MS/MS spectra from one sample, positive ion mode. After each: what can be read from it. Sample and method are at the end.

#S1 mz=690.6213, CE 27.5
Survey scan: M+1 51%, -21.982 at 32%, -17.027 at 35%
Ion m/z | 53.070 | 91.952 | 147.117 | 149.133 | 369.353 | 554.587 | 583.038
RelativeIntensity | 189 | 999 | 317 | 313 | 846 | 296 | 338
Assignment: Ion formula probably C47H80NO2+. RT 1348 s.

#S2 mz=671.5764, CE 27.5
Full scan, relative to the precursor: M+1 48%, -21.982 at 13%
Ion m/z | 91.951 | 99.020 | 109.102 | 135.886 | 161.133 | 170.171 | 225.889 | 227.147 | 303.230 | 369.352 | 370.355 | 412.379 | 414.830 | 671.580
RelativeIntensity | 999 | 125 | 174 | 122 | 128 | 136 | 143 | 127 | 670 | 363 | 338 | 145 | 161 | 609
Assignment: Ion formula probably C47H75O2+. This scan alone may not settle the call. Some main peaks are unassigned, so the spectrum may be mixed. RT 1348 s.

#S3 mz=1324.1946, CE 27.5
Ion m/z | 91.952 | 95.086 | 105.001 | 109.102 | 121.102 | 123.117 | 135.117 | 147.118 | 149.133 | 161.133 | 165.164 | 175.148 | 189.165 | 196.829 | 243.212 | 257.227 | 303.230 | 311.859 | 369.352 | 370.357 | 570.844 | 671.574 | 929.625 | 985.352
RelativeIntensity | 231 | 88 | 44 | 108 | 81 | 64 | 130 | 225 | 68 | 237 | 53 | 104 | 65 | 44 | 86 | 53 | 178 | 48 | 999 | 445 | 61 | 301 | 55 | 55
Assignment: Ion formula probably C90H156NaO4+. The spectrum may be mixed. RT 1348 s.
Possible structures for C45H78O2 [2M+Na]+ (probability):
  CCCCCC=CCC=CCCCCCCCC(=O)OC1CCC2(C)C(CCC3C2CCC2(C)C(C(C)CCCC(C)C)CCC32)C1 (0.30)
  something else (0.70)
Peak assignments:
  95.086 = C7H11+
  109.102 = C8H13+
  121.102 = C9H13+
  123.117 = C9H15+
  135.117 = C10H15+
  147.118 = C11H15+
  149.133 = C11H17+
  161.133 = C12H17+
  165.164 = C12H21+
  175.148 = C13H19+
  189.165 = C14H21+
  243.212 = C18H27+
  303.230 = C18H32NaO2+

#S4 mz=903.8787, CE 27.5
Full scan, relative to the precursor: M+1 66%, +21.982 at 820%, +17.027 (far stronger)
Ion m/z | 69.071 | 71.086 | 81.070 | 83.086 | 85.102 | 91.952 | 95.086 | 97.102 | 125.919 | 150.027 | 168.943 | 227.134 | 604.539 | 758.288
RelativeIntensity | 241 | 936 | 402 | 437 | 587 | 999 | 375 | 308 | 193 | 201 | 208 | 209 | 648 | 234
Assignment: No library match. No formula scored well. Low-mass fragments fit 97.102 C7H13+, 95.086 C7H11+, 85.102 C6H13+, 83.086 C6H11+, 81.070 C6H9+, 71.086 C5H11+, 69.071 C5H9+. RT 1348 s.

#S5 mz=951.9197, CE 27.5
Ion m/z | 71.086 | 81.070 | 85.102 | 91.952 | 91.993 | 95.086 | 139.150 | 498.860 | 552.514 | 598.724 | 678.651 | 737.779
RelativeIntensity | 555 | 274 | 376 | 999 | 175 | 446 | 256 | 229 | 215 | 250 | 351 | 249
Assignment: Ion formula probably C60H120NO6+. What was isolated is the M+1 isotope of that ion. The spectrum may be mixed. RT 1348 s.

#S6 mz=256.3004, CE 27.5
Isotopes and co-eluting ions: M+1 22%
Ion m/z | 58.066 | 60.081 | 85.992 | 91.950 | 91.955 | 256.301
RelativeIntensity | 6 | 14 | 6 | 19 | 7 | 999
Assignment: Ion formula C17H38N+; adduct and structure open. This scan alone may not settle the call. RT 1349 s.

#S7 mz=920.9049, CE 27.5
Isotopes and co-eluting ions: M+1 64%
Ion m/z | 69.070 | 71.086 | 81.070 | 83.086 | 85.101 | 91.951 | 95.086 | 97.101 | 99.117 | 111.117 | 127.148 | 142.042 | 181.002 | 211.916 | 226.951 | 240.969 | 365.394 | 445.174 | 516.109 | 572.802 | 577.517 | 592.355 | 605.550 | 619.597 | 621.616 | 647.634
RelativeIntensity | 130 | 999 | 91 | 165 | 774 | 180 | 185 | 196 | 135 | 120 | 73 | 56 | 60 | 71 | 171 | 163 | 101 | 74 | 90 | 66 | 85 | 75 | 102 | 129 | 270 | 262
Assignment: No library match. No formula scored well. Low-mass fragments fit 127.148 C9H19+, 111.117 C8H15+, 99.117 C7H15+, 97.101 C7H13+, 95.086 C7H11+, 85.101 C6H13+, 83.086 C6H11+, 81.070 C6H9+, 71.086 C5H11+, 69.070 C5H9+. RT 1350 s.

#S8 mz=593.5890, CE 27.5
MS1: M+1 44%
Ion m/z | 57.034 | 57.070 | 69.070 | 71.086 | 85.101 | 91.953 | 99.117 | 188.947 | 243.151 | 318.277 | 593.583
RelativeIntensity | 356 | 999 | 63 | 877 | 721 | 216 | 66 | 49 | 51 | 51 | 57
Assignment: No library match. Ranked ion formulas (unconfirmed): C39H77O3+, score 0.44. Low-mass fragments fit 99.117 C7H15+, 85.101 C6H13+, 71.086 C5H11+, 69.070 C5H9+, 57.070 C4H9+, 57.034 C3H5O+. RT 1350 s.

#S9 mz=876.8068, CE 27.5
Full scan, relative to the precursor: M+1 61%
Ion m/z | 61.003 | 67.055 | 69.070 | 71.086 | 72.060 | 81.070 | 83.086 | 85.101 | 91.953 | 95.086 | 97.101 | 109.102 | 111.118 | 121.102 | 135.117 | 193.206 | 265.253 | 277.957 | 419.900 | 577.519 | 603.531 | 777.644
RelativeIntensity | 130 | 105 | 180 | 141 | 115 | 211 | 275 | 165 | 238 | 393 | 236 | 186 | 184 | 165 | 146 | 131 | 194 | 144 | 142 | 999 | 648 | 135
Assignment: Ion formula probably C55H106NO6+. RT 1350 s.
Peak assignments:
  67.055 = C5H7+
  69.070 = C5H9+
  71.086 = C5H11+
  81.070 = C6H9+
  83.086 = C6H11+
  85.101 = C6H13+
  95.086 = C7H11+
  97.101 = C7H13+
  109.102 = C8H13+
  111.118 = C8H15+
  121.102 = C9H13+
  135.117 = C10H15+
  265.253 = C18H33O+
  577.519 = C37H69O4+
  603.531 = C39H71O4+

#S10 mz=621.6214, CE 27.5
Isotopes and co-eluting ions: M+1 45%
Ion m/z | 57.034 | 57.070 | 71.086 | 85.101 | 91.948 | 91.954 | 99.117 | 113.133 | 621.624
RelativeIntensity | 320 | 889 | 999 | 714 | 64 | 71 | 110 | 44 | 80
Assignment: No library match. Ranked ion formulas (unconfirmed): C41H81O3+, score 0.34. Low-mass fragments fit 99.117 C7H15+, 85.101 C6H13+, 71.086 C5H11+, 57.070 C4H9+, 57.034 C3H5O+. RT 1354 s.

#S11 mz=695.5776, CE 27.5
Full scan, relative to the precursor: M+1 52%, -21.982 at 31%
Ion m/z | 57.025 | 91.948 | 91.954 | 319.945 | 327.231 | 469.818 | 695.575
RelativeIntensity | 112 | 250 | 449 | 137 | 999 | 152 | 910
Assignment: Ion formula probably C47H76NaO2+. Another ion of the same compound would help confirm this. RT 1354 s.

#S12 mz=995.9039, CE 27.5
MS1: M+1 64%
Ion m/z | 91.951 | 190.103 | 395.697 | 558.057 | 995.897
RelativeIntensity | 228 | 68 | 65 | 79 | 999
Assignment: Ion formula C63H120NaO6+; adduct and structure open. Another ion of the same compound would help confirm this. RT 1354 s.

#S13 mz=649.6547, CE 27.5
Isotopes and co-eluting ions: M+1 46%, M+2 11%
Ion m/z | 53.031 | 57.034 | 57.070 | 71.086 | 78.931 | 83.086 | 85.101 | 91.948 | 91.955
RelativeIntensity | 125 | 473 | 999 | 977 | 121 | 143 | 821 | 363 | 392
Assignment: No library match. Ranked ion formulas (unconfirmed): C43H85O3+, score 0.21. Low-mass fragments fit 85.101 C6H13+, 83.086 C6H11+, 71.086 C5H11+, 57.070 C4H9+, 57.034 C3H5O+. RT 1354 s.

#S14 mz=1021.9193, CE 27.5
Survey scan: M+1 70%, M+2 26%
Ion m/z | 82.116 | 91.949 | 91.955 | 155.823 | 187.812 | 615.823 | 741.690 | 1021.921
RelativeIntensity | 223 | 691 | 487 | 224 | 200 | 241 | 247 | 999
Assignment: Ion formula C65H122NaO6+; adduct and structure open. Another ion of the same compound would help confirm this. Some main peaks are unassigned, so the spectrum may be mixed. RT 1354 s.

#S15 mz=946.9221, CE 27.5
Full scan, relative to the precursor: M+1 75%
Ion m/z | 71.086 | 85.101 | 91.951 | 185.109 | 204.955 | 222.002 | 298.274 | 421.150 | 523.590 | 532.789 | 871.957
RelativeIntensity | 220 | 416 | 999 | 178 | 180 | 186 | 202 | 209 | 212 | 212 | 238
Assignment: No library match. No formula scored well. Low-mass fragments fit 85.101 C6H13+, 71.086 C5H11+. RT 1354 s.

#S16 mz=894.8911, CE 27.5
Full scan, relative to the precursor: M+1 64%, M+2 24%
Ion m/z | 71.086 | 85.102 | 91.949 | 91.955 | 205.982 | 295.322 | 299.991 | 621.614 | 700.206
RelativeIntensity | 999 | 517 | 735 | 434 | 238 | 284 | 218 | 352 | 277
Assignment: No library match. No formula scored well. Low-mass fragments fit 85.102 C6H13+, 71.086 C5H11+. RT 1356 s.

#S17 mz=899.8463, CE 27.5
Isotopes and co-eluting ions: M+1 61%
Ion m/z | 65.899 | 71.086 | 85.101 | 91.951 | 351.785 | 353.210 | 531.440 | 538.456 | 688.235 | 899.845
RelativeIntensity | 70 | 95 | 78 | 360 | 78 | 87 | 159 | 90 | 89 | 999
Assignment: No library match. No formula scored well. Low-mass fragments fit 85.101 C6H13+, 71.086 C5H11+. RT 1357 s.

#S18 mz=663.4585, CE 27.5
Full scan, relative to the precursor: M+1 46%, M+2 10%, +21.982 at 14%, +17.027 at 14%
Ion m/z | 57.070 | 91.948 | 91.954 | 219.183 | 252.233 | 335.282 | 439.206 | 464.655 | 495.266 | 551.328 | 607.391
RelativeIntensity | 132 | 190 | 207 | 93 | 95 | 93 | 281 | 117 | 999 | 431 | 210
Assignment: [M+H]+ of C42H63O4P; probably Tris(2,4-di-tert-butylphenyl)phosphate, CC(C)(C)c1ccc(OP(=O)(Oc2ccc(C(C)(C)C)cc2C(C)(C)C)Oc2ccc(C(C)(C)C)cc2C(C)(C)C)c(C(C)(C)C)c1 or a near isomer. RT 1357 s.
Possible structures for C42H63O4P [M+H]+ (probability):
  Tris(2,4-di-tert-butylphenyl)phosphate, CC(C)(C)c1ccc(OP(=O)(Oc2ccc(C(C)(C)C)cc2C(C)(C)C)Oc2ccc(C(C)(C)C)cc2C(C)(C)C)c(C(C)(C)C)c1 (0.37)
  tris(3,5-ditert-butylphenyl) phosphate, CC(C)(C)c1cc(OP(=O)(Oc2cc(C(C)(C)C)cc(C(C)(C)C)c2)Oc2cc(C(C)(C)C)cc(C(C)(C)C)c2)cc(C(C)(C)C)c1 (0.04)
  something else (0.59)
Peak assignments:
  57.070 = C4H9+
  439.206 = C26H32O4P+
  495.266 = C30H40O4P+
  551.328 = C34H48O4P+
  607.391 = C38H56O4P+ loss of C4H8

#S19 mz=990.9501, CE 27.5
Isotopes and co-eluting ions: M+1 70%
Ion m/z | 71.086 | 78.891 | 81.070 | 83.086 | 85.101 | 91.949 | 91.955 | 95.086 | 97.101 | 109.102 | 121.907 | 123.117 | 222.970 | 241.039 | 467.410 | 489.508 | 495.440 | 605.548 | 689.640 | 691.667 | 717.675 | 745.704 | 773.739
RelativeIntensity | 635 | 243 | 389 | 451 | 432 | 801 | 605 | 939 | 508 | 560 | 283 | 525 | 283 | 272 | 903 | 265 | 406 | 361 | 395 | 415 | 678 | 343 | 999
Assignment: Ion formula probably C63H124NO6+. RT 1359 s.
Peak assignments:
  71.086 = C5H11+
  81.070 = C6H9+
  83.086 = C6H11+
  85.101 = C6H13+
  95.086 = C7H11+
  97.101 = C7H13+
  109.102 = C8H13+
  123.117 = C9H15+
  467.410 = C29H55O4+
  489.508 = C34H65O+
  495.440 = C31H59O4+
  605.548 = C39H73O4+
  689.640 = C45H85O4+
  691.667 = C45H87O4+
  717.675 = C47H89O4+
  745.704 = C49H93O4+
  773.739 = C51H97O4+

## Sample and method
Organism or sample type: Mus musculus
MS platform: Thermo Q Exactive Orbitrap
Study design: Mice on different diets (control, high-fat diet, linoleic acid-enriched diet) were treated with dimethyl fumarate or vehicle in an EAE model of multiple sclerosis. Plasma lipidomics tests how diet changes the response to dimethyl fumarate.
Treatment: dimethyl fumarate
Medium: linoleic acid-enriched diet
Material: blood plasma
Sample: diet: LA; chromatography: Reversed phase; Thermo Acclaim C30 (150 x 2.1mm,3um)
Study: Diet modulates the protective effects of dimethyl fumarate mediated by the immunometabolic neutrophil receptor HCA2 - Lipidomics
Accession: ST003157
